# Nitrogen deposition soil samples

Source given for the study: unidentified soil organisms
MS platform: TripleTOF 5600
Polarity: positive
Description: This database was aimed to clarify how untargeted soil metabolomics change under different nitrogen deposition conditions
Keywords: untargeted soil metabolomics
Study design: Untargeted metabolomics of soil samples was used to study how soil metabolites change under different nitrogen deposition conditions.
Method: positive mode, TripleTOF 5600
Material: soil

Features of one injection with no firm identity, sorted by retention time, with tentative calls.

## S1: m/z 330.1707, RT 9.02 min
strong (>30%): 91.0563 105.0701 [C8H9+] 107.0490 [C7H7O+] 133.0648 [C9H9O+] 163.0753 [C10H11O2+]
medium (5-30%): 77.0394 [C6H5+] 79.0549 [C6H7+] 103.0548 [C8H7+] 115.0531 [C9H7+] 117.0715 [C9H9+] 121.0652 [C8H9O+] 131.0499 [C9H7O+] 145.0651 [C10H9O+] 159.0815 [C11H11O+] 177.0920 [C11H13O2+] 189.0939 219.0802 [C16H11O+] 237.0867 249.0921 [C17H13O2+ (C2H11NO2 lost)] 270.2780 270.2912 271.2842
[M+NH4]+ of C19H20O4; a weak lead is c1cc(OCC2CO2)ccc1Cc1ccc(OCC2CO2)cc1 or something close to it.
Possible structures for C19H20O4 [M+NH4]+ (probability): c1cc(OCC2CO2)ccc1Cc1ccc(OCC2CO2)cc1: 29%; c1ccc(OCC2CO2)c(Cc2ccccc2OCC2CO2)c1: 12%; c1ccc(OCC2CO2)c(Cc2ccc(OCC3CO3)cc2)c1: 7%; none of these: 52%

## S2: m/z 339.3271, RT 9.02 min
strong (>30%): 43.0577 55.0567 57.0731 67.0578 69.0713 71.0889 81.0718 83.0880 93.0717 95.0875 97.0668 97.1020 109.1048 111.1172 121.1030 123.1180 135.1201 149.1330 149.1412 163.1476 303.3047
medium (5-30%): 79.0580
The ion is C22H43O2+. This scan alone may not settle the call. Much of the strong signal is not assigned to this ion.

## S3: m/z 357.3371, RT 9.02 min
strong (>30%): 57.0732 69.0724 71.0877 81.0714 [C6H9+] 83.0868 [C6H11+] 85.1032 93.0710 [C7H9+] 95.0859 [C7H11+] 97.1021 [C7H13+] 107.0849 [C8H11+] 109.1015 [C8H13+] 111.0816 [C7H11O+] 121.1011 [C9H13+] 125.0973 [C8H13O+] 135.1163 [C10H15+] 149.1339 [C11H17+] 153.1255 163.1497 [C12H19+] 177.1640 [C13H21+] 205.1939 303.3042 [C22H39+ (3 H2O lost)] 321.3118
C22H45O3+; most likely C22H44O3 as [M+H]+. No structure assigned.
Possible structures for C22H44O3 [M+H]+ (probability): 22-hydroxydocosanoate, O=C(O)CCCCCCCCCCCCCCCCCCCCCO: 31%; 9-hydroxydocosanoic acid, CCCCCCCCCCCCCC(O)CCCCCCCC(=O)O: 3%; none of these: 66%

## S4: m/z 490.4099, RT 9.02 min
strong (>30%): 437.3618 [C27H49O4+ (2 H2O + NH3 lost)] 455.3727 [C27H51O5+ (H2O + NH3 lost)]
medium (5-30%): 335.3263 363.3272 [C24H43O2+] 381.3342 [C24H45O3+]
weak (<5%): 203.1796 [C15H23+]
A weak lead: MG 24:1;O2, C27H52O6, [M+NH4]+.

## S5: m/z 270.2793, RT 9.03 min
strong (>30%): 270.2786 [C17H36NO+ (precursor)]
medium (5-30%): 43.0580 57.0728 88.0769 [C4H10NO+] 102.0920 [C5H12NO+]
weak (<5%): 41.0433 55.0572 69.0719 71.0510 71.0884 74.0622 83.0871 [C6H11+] 85.1025 [C6H13+] 97.1019 [C7H13+] 100.0753 [C5H10NO+] 116.1074 [C6H14NO+] 130.1237 [C7H16NO+] 144.1414 158.1538 [C9H20NO+] 172.1689 [C10H22NO+ (C7H14 lost)] 186.1855 [C11H24NO+ (C6H12 lost)] 228.2322 [C14H30NO+ (C3H6 lost)]
[M+H]+ of C17H35NO; a weak lead is Heptadecanamide, CCCCCCCCCCCCCCCCC(N)=O or something close to it.
Possible structures for C17H35NO [M+H]+ (probability): Heptadecanamide, CCCCCCCCCCCCCCCCC(N)=O: 56%; none of these: 44%

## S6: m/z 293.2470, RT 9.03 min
strong (>30%): 67.0553 [C5H7+] 79.0552 [C6H7+] 81.0717 [C6H9+] 93.0718 95.0876 109.1006 [C8H13+] 123.1158 [C9H15+] 145.1045
medium (5-30%): 41.0453 55.0189 [C3H3O+] 55.0581 65.0406 69.0759 91.0573 107.0812 121.1069 135.1163 [C10H15+] 137.1295 187.1488 243.2103 [C18H27+ (CH6O2 lost)] 293.2489 [C19H33O2+ (precursor)]
A weak lead: FA 18:3 methyl ester, C19H32O2, [M+H]+. This scan alone may not settle the call.

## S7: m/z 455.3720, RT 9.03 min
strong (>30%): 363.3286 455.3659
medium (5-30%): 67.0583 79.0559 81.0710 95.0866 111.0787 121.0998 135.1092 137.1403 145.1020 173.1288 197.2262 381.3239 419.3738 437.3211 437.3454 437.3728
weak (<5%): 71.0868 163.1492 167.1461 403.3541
By mass alone: 163.1492 C12H19+, 145.1020 C11H13+, 95.0866 C7H11+, 81.0710 C6H9+, 79.0559 C6H7+, 71.0868 C5H11+. No formula scored well. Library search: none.

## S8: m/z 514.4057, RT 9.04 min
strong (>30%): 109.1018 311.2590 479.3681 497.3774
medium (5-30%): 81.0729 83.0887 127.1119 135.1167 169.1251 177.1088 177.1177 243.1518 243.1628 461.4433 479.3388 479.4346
Precursor loses NH3 to 497.3774, H2O + NH3 to 479.3681. By mass alone: 109.1018 C8H13+. No formula scored well. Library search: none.

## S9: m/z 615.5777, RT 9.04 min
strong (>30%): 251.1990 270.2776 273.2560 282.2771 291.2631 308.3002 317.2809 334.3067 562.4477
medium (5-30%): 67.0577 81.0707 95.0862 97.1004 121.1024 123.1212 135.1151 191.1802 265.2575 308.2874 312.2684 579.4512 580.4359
By mass alone: 121.1024 C9H13+, 97.1004 C7H13+, 95.0862 C7H11+, 81.0707 C6H9+. No formula scored well. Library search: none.

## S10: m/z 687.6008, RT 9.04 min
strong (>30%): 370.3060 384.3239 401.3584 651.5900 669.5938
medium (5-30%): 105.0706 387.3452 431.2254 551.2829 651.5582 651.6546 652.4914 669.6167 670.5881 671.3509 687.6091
Precursor loses H2O to 669.5938. By mass alone: 105.0706 C8H9+. No formula scored well. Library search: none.

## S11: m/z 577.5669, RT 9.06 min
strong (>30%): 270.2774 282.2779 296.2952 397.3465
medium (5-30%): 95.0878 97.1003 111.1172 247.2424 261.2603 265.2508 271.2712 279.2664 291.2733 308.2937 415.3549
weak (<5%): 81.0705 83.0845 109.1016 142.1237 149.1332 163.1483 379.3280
By mass alone: 111.1172 C8H15+, 97.1003 C7H13+. No formula scored well. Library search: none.

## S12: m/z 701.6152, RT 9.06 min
strong (>30%): 384.3252 [C26H42NO+] 401.3526 [C26H45N2O+] 665.5953 [C44H77N2O2+ (2 H2O lost)] 701.6157 [C44H81N2O4+ (precursor)]
medium (5-30%): 683.6052 [C44H79N2O3+ (H2O lost)]
weak (<5%): 355.2985
[M+H]+ of C44H80N2O4; a weak lead is CCCCCCC(O)CCCCCCCCCCC(=O)NCc1cccc(CNC(=O)CCCCCCCCCCC(O)CCCCCC)c1 or something close to it.
Possible structures for C44H80N2O4 [M+H]+ (probability): CCCCCCC(O)CCCCCCCCCCC(=O)NCc1cccc(CNC(=O)CCCCCCCCCCC(O)CCCCCC)c1: 55%; CCCCCCC(O)CCCCCCCCCCC(=O)NCc1ccc(CNC(=O)CCCCCCCCCCC(O)CCCCCC)cc1: 5%; none of these: 40%

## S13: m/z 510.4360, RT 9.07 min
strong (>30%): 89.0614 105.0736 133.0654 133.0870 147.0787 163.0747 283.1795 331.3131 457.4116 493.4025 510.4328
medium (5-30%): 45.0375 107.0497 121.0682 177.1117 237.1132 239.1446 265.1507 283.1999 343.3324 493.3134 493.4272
By mass alone: 89.0614 C4H9O2+. No formula scored well. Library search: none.

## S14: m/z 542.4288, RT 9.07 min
strong (>30%): 89.0593 [C4H9O2+] 95.0845 [C7H11+] 479.4426 489.4404 507.4423 524.4182 [C27H58NO8+ (H2O lost)] 525.4132 542.4230 [C27H60NO9+ (precursor)]
medium (5-30%): 69.0707 [C5H9+] 97.1005 [C7H13+] 107.0499 [C7H7O+] 123.1166 [C9H15+] 133.0856 [C6H13O3+] 151.0756 [C9H11O2+] 311.2491
weak (<5%): 85.1034 105.0716 [C8H9+]
Tentative composition C27H60NO9+. The call may need more than this one scan.

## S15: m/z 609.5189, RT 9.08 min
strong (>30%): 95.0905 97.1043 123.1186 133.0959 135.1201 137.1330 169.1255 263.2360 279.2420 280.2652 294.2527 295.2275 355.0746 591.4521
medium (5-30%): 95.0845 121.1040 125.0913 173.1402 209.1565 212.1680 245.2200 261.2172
By mass alone: 137.1330 C10H17+, 133.0959 C5H13N2O2+, 123.1186 C9H15+. No formula scored well. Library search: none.

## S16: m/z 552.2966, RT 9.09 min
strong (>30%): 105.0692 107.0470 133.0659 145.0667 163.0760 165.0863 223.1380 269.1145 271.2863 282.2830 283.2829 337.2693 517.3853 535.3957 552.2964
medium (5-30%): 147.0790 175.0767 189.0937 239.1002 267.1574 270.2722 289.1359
Tentative composition C32H42NO7+. This scan alone may not settle the call.

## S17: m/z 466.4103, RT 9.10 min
strong (>30%): 449.3821 [C25H53O6+ (NH3 lost)]
medium (5-30%): 45.0371 57.0729 71.0878 80.0518 85.1037 89.0609 99.1160 [C7H15+] 133.0869 239.1553 430.3560 431.2179
weak (<5%): 69.0736 135.1142 149.0203 431.3462
Tentative composition C25H56NO6+. The call may need more than this one scan.

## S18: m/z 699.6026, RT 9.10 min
strong (>30%): 663.5835 [C44H75N2O2+ (2 H2O lost)] 699.6071 [C44H79N2O4+ (precursor)]
medium (5-30%): 365.2826 382.3094 [C26H40NO+] 384.3265 [C26H42NO+] 399.3372 [C26H43N2O+] 401.3492 681.5764 681.5994 [C44H77N2O3+ (H2O lost)]
Tentative composition C44H79N2O4+. This ion alone may not settle the call.

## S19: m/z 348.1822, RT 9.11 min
strong (>30%): 105.0717 [C8H9+] 107.0496 [C7H7O+] 133.0647 [C9H9O+] 163.0749 [C10H11O2+] 181.0878 [C10H13O3+]
medium (5-30%): 57.0783 91.0530 [C7H7+] 115.0529 [C9H7+] 121.0660 [C8H9O+] 131.0466 147.0810 [C10H11O+] 153.0703 [C12H9+] 159.0773 331.1528 [C19H23O5+ (NH3 lost)]
weak (<5%): 73.0297 [C3H5O2+] 134.0651 145.0659 [C10H9O+]
C19H26NO5+; most likely C19H22O5 as [M+NH4]+. No structure assigned.
Possible structures for C19H22O5 [M+NH4]+ (probability): OCC(O)COc1ccc(Cc2ccc(OCC3CO3)cc2)cc1: 13%; OCC(O)COc1ccccc1Cc1ccccc1OCC1CO1: 6%; OCC(O)COc1ccccc1Cc1ccc(OCC2CO2)cc1: 5%; none of these: 76%

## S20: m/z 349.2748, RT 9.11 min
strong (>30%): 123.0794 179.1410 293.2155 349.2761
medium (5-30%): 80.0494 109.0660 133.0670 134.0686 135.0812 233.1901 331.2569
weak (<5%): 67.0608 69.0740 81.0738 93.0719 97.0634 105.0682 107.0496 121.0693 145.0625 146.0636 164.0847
Tentative composition C22H37O3+. This scan alone may not settle the call.

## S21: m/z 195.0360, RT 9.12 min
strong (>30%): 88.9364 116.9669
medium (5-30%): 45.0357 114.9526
Reads as inorganic or metal-containing ion.

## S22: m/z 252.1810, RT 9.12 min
strong (>30%): 45.0366 73.0297 [C3H5O2+] 207.1608 [C10H23O4+ (CH3NO lost)]
medium (5-30%): 57.0742 89.0604 [C4H9O2+] 101.0959 [C6H13O+] 133.0834 150.0499 151.0965 [C6H15O4+] 179.0926 [C7H15O5+ (C4H11N lost)]
weak (<5%): 41.0418
[M+NH4]+ of C11H22O5; best candidate, uncertain: 2-[2-(2-butoxyethoxy)ethoxy]ethyl formate, CCCCOCCOCCOCCOC=O. Likely class: Carboxylic acids and derivatives.
Possible structures for C11H22O5 [M+NH4]+ (probability): 2-[2-(2-butoxyethoxy)ethoxy]ethyl formate, CCCCOCCOCCOCCOC=O: 59%; none of these: 41%
